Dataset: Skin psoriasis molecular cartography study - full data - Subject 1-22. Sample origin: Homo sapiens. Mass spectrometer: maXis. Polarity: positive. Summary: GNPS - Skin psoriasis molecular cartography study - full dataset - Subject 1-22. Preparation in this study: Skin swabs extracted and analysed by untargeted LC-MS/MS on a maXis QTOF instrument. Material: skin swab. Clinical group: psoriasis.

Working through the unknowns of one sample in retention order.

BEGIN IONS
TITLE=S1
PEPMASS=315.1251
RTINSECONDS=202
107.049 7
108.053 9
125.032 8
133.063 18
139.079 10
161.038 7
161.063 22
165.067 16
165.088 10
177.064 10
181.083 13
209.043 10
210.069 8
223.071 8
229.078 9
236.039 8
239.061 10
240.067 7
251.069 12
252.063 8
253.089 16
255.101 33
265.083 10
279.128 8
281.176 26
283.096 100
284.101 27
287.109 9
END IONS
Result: The ion is C18H19O5+. This scan alone may not settle the call.

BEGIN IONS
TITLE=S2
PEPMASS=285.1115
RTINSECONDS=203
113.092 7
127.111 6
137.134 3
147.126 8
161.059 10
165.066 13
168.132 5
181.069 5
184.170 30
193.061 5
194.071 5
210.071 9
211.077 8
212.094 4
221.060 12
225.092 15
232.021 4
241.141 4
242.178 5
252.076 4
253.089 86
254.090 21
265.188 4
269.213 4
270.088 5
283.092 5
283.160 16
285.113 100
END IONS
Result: Likely formula C17H16O4 ([M+H]+, ion C17H17O4+). Much of the strong signal is not assigned to this ion.

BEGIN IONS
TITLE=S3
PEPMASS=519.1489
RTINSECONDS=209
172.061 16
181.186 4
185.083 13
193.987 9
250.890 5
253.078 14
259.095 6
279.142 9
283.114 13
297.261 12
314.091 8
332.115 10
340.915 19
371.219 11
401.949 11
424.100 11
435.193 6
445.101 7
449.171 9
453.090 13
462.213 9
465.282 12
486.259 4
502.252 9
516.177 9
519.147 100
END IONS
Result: Best ion formula, uncertain: C23H28NaO12+. Another ion of the same compound would help confirm this.

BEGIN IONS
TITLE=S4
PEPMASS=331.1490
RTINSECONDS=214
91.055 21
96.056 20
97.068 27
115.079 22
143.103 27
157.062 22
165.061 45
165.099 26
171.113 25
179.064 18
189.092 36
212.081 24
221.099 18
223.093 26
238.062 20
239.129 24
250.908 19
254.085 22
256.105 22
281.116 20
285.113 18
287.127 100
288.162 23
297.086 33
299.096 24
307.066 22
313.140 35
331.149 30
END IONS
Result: Mass differences fit H2O to 313.140. Small ions: 91.055 C7H7+. Often a marker: 91.055 (benzyl or tropylium); isomers are possible. Formula: undetermined. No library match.

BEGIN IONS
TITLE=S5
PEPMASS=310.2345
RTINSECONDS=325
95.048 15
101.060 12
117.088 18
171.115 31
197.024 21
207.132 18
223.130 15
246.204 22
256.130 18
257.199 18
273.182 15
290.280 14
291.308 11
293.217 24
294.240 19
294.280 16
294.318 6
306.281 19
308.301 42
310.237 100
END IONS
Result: The ion is C16H33NNaO3+. Another ion of the same compound would help confirm this.

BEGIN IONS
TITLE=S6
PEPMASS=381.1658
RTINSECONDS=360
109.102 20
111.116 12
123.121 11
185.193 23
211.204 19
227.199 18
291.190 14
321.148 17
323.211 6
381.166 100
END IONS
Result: Small ions: 111.116 C8H15+, 109.102 C8H13+. Formula: undetermined. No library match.

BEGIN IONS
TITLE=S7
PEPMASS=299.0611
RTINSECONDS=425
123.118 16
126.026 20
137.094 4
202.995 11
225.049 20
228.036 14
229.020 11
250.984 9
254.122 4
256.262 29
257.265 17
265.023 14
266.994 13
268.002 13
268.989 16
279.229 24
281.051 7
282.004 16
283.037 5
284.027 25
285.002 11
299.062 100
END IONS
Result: Mass differences fit H2O to 281.051. Formula: undetermined. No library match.

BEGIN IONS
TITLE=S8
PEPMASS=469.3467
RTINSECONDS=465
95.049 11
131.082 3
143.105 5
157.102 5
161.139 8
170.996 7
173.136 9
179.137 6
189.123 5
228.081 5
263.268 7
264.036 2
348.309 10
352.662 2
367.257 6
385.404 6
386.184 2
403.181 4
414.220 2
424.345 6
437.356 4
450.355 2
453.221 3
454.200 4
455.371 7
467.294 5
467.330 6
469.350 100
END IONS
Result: Small ions: 161.139 C6H17N4O+, 157.102 C12H13+. Formula: undetermined. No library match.

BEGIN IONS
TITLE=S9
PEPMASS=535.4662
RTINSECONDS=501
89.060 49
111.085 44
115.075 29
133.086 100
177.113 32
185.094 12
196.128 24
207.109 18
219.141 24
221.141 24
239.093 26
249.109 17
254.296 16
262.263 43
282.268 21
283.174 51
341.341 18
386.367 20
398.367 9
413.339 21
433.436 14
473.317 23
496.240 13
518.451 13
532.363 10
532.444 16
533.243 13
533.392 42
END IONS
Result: Small ions: 133.086 C6H13O3+, 89.060 C4H9O2+. Often a marker: 133.086 (polyethylene glycol unit), 89.060 (polyethylene glycol unit); isomers are possible. Formula: undetermined. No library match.

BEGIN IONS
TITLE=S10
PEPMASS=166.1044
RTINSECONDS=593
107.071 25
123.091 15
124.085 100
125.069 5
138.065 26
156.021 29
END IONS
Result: Formula: undetermined. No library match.
